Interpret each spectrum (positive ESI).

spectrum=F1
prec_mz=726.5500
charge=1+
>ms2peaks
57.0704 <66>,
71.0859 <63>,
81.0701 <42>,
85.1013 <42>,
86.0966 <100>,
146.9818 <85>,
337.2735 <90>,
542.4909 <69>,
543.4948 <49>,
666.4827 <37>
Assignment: Low-mass fragments fit 86.0966 C5H12N+, 85.1013 C6H13+, 81.0701 C6H9+, 71.0859 C5H11+, 57.0704 C4H9+. Commonly read as 86.0966 (leucine or isoleucine immonium), though other structures fit. No confident formula. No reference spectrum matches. tR 333 s.

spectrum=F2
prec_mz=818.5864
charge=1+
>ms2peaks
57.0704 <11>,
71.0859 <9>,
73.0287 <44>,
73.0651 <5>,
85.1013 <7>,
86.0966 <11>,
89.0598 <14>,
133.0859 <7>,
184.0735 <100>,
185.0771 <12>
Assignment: Low-mass fragments fit 89.0598 C4H9O2+, 86.0966 C5H12N+, 85.1013 C6H13+, 73.0287 C3H5O2+, 71.0859 C5H11+, 57.0704 C4H9+. No confident formula. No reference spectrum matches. tR 336 s.

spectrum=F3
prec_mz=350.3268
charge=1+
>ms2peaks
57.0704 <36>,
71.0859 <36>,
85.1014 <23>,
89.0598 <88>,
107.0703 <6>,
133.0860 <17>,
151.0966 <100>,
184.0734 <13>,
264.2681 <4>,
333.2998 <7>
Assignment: Tentatively 2-[2-(2-tridecoxyethoxy)ethoxy]ethanol, CCCCCCCCCCCCCOCCOCCOCCO or a related isomer (C19H40O4, [M+NH4]+). Class: Organooxygen compounds. (p = 0.59). tR 334 s.
Peak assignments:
  57.0704 C4H9+
  71.0859 C5H11+
  85.1014 C6H13+
  107.0703 C4H11O3+
  151.0966 C6H15O4+ (C13H29N lost)
  333.2998 C19H41O4+ (NH3 lost)
Structure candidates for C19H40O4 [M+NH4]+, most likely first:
  2-[2-(2-tridecoxyethoxy)ethoxy]ethanol, CCCCCCCCCCCCCOCCOCCOCCO, p=59%
  2-[2-[2-(11-methyldodecoxy)ethoxy]ethoxy]ethanol, CC(C)CCCCCCCCCCOCCOCCOCCO, p=7%
  not listed, p=34%

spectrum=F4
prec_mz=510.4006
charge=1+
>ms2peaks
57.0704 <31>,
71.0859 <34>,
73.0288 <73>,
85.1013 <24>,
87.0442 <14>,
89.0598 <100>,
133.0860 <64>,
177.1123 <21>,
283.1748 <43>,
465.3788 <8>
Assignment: C26H56NO8+; most likely C26H52O8 as [M+NH4]+. No structure assigned. (p = 0.89). tR 341 s.
Peak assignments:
  57.0704 C4H9+
  71.0859 C5H11+
  73.0288 C3H5O2+
  85.1013 C6H13+
  87.0442 C4H7O2+
  89.0598 C4H9O2+
  133.0860 C6H13O3+
  177.1123 C8H17O4+
  283.1748 C12H27O7+
  465.3788 C25H53O7+ (CH3NO lost)
Structure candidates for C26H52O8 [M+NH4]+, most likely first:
  CCCCCCCCCCCCCC(=O)OCCOCCOCCOCCOCCOCCO, p=30%
  not listed, p=70%

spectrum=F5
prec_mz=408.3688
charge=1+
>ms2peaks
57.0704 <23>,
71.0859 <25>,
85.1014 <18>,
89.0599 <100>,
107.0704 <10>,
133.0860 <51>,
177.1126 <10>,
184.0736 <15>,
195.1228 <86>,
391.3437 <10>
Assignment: Tentatively 2-[2-[2-(2-tetradecoxyethoxy)ethoxy]ethoxy]ethanol, CCCCCCCCCCCCCCOCCOCCOCCOCCO or a related isomer (C22H46O5, [M+NH4]+). Class: Organooxygen compounds. (p = 0.68). tR 343 s.
Peak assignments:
  57.0704 C4H9+
  71.0859 C5H11+
  85.1014 C6H13+
  107.0704 C4H11O3+
  195.1228 C8H19O5+
  391.3437 C22H47O5+ (NH3 lost)
Structure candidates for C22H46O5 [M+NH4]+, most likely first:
  2-[2-[2-(2-tetradecoxyethoxy)ethoxy]ethoxy]ethanol, CCCCCCCCCCCCCCOCCOCCOCCOCCO, p=68%
  not listed, p=32%

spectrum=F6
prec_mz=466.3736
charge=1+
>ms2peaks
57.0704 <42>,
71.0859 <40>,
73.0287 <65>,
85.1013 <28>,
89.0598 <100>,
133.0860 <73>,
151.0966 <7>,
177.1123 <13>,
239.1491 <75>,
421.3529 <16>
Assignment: C24H52NO7+; most likely C24H48O7 as [M+NH4]+. No structure assigned. Class: Carboxylic acids and derivatives. A better scan would help confirm this. (p = 0.82). tR 341 s.
Peak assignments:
  57.0704 C4H9+
  71.0859 C5H11+
  73.0287 C3H5O2+
  85.1013 C6H13+
  151.0966 C6H15O4+
  239.1491 C10H23O6+
  421.3529 C23H49O6+ (CH3NO lost)
Structure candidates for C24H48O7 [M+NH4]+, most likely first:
  CCCCCCCCCCCCCC(=O)OCCOCCOCCOCCOCCO, p=6%
  CCCCCCCCCCCCCOCCOCCOCCOCCOCCOC=O (in silico), p=5%
  CCCCCCCCCCCCOCCOCCOCCOCCOCCOC(C)=O, p=3%
  not listed, p=86%

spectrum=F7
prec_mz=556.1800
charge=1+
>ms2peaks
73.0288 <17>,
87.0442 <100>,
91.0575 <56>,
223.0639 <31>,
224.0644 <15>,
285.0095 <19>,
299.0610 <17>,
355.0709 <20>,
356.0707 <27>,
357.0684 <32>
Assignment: Low-mass fragments fit 87.0442 C4H7O2+, 73.0288 C3H5O2+. No confident formula. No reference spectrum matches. tR 344 s.

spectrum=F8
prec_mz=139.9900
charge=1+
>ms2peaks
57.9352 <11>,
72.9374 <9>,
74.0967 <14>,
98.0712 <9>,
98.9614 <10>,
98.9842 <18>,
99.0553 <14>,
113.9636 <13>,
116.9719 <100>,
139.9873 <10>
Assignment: No confident formula. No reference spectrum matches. tR 335 s.

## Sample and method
Acquired on: Q Exactive
Study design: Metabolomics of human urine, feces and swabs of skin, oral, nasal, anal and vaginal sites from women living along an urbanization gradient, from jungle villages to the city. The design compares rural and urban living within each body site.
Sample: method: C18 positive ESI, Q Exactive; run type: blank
Title: Amerindians UrbanizationGradient
Keywords: feces, urine, skin, urban
Accession: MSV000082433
